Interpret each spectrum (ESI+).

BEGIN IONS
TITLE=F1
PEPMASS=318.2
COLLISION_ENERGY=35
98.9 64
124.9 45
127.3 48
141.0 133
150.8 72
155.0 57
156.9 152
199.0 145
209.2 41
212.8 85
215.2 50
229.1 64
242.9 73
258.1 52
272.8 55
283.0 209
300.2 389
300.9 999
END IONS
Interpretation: Ion formula probably C15H28NO6+. This spectrum alone may not be enough to confirm it. Retention time: 58.0 min.

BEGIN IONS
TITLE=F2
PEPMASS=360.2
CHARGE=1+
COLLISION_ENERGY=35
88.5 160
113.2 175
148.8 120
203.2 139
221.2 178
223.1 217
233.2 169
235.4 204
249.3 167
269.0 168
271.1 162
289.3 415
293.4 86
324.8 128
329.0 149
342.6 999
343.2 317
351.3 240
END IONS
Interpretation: Ion formula probably C18H34NO6+. This spectrum alone may not be enough to confirm it. Retention time: 58.9 min.

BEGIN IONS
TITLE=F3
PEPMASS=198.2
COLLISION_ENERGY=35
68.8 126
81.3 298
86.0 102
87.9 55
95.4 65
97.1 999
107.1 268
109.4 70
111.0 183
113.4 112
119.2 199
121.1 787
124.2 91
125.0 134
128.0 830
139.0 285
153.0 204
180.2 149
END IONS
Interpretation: Ion formula probably C12H24NO+. This spectrum alone may not be enough to confirm it. Retention time: 58.9 min.

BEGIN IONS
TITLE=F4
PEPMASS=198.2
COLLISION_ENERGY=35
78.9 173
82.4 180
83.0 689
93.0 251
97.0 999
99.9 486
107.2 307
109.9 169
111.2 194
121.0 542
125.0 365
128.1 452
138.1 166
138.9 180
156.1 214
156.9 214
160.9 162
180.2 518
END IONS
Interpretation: Ion formula probably C12H24NO+. This spectrum alone may not be enough to confirm it. Retention time: 57.7 min.

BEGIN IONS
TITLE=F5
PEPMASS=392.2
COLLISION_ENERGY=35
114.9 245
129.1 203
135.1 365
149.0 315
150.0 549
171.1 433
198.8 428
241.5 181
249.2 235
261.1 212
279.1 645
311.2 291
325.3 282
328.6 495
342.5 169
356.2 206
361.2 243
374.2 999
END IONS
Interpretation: Ion formula probably C18H34NO8+. This spectrum alone may not be enough to confirm it. The spectrum may be mixed. Retention time: 58.2 min.

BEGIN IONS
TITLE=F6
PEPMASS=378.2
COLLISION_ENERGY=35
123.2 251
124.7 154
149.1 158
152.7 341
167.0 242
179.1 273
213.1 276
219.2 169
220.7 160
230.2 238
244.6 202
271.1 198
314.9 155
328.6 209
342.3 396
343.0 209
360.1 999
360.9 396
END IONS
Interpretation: Ion formula probably C18H36NO7+. This spectrum alone may not be enough to confirm it. Retention time: 60.7 min.

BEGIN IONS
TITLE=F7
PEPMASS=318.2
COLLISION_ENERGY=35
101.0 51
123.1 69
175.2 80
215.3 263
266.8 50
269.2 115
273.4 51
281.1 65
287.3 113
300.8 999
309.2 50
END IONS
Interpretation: Ion formula probably C15H28NO6+. This spectrum alone may not be enough to confirm it. Retention time: 58.5 min.

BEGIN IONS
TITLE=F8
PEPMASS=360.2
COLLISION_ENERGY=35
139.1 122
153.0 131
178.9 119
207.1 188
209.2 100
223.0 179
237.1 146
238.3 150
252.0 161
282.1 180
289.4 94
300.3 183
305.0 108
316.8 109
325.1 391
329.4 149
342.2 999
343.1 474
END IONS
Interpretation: Ion formula probably C18H34NO6+. This spectrum alone may not be enough to confirm it. Retention time: 58.2 min.

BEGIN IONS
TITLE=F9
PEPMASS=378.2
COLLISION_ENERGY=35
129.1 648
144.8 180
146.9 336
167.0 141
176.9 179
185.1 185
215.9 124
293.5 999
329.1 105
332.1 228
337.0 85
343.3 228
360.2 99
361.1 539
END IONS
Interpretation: Ion formula probably C18H36NO7+. This spectrum alone may not be enough to confirm it. Retention time: 58.7 min.

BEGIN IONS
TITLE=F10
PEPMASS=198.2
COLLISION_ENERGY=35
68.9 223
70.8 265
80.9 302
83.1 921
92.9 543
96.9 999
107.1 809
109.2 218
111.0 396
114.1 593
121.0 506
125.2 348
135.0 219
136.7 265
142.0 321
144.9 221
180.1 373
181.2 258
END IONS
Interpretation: Ion formula probably C12H24NO+. This spectrum alone may not be enough to confirm it. Retention time: 59.3 min.

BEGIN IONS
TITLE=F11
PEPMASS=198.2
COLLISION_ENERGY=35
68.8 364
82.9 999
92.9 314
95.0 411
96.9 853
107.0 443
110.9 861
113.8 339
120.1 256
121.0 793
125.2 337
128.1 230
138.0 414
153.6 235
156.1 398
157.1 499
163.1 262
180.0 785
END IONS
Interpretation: Ion formula probably C12H24NO+. This spectrum alone may not be enough to confirm it. Retention time: 57.3 min.

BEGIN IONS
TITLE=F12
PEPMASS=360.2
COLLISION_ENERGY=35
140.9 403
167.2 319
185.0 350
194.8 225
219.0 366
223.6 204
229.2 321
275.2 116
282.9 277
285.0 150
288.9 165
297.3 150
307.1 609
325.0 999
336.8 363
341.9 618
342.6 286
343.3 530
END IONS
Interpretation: Ion formula probably C18H34NO6+. This spectrum alone may not be enough to confirm it. Retention time: 58.8 min.

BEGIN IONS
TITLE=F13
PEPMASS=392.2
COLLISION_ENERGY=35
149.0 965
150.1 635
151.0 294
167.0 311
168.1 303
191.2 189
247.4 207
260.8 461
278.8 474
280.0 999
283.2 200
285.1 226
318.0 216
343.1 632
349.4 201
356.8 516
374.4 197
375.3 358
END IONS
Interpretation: Ion formula probably C18H34NO8+. This spectrum alone may not be enough to confirm it. The spectrum may be mixed. Retention time: 60.8 min.

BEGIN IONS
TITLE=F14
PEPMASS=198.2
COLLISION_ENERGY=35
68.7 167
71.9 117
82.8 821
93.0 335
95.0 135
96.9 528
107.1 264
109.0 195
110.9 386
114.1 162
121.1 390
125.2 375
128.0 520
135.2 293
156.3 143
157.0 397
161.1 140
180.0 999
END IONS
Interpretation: Ion formula probably C12H24NO+. This spectrum alone may not be enough to confirm it. Retention time: 58.1 min.

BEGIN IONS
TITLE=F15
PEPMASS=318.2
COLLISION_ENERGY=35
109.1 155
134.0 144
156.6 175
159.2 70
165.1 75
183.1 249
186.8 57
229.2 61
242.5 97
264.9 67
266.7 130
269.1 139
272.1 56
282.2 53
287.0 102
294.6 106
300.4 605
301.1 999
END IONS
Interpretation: Ion formula probably C15H28NO6+. This spectrum alone may not be enough to confirm it. Retention time: 58.4 min.

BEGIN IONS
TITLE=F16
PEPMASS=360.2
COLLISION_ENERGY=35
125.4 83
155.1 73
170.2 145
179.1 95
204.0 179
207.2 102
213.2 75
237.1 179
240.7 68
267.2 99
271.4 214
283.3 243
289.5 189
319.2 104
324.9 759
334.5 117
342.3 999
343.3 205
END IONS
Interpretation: Ion formula probably C18H34NO6+. This spectrum alone may not be enough to confirm it. Retention time: 59.9 min.

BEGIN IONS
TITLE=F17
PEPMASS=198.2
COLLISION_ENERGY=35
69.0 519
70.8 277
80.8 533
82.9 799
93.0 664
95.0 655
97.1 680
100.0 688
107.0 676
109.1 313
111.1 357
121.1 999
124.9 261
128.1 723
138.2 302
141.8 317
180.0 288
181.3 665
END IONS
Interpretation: Ion formula probably C12H24NO+. This spectrum alone may not be enough to confirm it. The spectrum may be mixed. Retention time: 60.2 min.

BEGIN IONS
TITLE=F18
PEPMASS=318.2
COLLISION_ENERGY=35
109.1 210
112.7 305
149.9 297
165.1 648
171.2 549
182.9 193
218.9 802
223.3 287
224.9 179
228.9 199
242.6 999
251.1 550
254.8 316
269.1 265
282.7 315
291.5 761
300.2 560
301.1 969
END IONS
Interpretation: Ion formula probably C15H28NO6+. This spectrum alone may not be enough to confirm it. Retention time: 57.5 min.

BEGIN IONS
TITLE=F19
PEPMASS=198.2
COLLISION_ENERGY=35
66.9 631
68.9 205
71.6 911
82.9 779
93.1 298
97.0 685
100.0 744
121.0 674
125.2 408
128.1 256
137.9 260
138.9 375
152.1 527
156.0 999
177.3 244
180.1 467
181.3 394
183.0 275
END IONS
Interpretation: Ion formula probably C12H24NO+. This spectrum alone may not be enough to confirm it. The spectrum may be mixed. Retention time: 58.5 min.

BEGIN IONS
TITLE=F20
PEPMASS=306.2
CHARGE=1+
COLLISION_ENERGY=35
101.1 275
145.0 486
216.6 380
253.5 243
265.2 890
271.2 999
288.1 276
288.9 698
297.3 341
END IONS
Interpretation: Ion formula probably C14H28NO6+. This spectrum alone may not be enough to confirm it. Retention time: 60.7 min.

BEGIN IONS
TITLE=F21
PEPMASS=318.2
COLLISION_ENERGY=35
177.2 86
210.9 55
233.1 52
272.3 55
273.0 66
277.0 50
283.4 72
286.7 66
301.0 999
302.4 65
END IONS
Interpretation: Ion formula probably C15H28NO6+. This spectrum alone may not be enough to confirm it. The spectrum may be mixed. Retention time: 58.9 min.

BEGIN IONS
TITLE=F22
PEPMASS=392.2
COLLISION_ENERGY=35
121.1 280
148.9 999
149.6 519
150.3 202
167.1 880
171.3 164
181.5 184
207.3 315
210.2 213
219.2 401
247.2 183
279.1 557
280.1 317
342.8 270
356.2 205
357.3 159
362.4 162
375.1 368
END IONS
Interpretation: Ion formula probably C18H34NO8+. This spectrum alone may not be enough to confirm it. The spectrum may be mixed. Retention time: 59.6 min.

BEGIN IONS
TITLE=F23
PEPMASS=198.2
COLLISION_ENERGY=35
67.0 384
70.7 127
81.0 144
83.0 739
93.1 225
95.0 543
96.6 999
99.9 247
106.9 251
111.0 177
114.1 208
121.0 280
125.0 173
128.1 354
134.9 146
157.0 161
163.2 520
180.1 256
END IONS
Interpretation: Ion formula probably C12H24NO+. This spectrum alone may not be enough to confirm it. The spectrum may be mixed. Retention time: 56.9 min.

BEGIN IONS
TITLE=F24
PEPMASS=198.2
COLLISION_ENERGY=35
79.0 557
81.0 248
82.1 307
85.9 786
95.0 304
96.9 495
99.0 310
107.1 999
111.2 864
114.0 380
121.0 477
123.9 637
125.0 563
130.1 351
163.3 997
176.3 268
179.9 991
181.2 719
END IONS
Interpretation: Ion formula probably C12H24NO+. This spectrum alone may not be enough to confirm it. Retention time: 59.7 min.

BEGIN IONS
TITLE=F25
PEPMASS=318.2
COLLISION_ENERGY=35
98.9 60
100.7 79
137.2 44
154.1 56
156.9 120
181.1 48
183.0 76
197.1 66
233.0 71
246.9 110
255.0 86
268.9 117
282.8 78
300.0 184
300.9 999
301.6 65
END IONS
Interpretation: Ion formula probably C15H28NO6+. This spectrum alone may not be enough to confirm it. Retention time: 58.0 min.

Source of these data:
Mass spectrometer: LTQ-FT (Thermo Fisher Scientific)
Sample metadata: a blank or control run
Dataset: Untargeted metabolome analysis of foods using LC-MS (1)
